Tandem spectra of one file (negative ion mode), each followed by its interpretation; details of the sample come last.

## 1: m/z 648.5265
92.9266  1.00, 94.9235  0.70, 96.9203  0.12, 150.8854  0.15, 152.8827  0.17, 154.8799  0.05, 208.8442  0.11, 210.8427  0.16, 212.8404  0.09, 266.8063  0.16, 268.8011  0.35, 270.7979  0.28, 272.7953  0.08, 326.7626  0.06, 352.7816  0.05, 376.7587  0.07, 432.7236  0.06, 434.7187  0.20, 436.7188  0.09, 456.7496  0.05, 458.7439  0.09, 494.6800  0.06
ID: Likely inorganic or metal-containing ion. Estimated probability 0.80. Observed at 1.2 min. CE 30.

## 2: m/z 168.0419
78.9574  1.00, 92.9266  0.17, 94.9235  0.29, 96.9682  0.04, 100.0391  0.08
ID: Ion formula C4H11NO4P-; adduct and structure open. Much of the strong signal is not assigned to this ion. Observed at 1.2 min. CE 30.

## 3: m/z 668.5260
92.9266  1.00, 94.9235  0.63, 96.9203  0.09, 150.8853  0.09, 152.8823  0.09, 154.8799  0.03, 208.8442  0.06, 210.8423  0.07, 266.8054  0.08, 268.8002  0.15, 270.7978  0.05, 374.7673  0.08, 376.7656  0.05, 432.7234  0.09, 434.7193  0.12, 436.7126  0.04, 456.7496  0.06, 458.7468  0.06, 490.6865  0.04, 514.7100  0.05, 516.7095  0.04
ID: Likely inorganic or metal-containing ion. Estimated probability 0.65. Observed at 1.2 min. CE 30.

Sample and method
Species: Homo sapiens
Acquired on: Agilent 6545 QTOF
Extract: 80% methanol
Genotype: control (empty vector)
Material: breast cancer cells
Strain: MDA-MB-231
Sample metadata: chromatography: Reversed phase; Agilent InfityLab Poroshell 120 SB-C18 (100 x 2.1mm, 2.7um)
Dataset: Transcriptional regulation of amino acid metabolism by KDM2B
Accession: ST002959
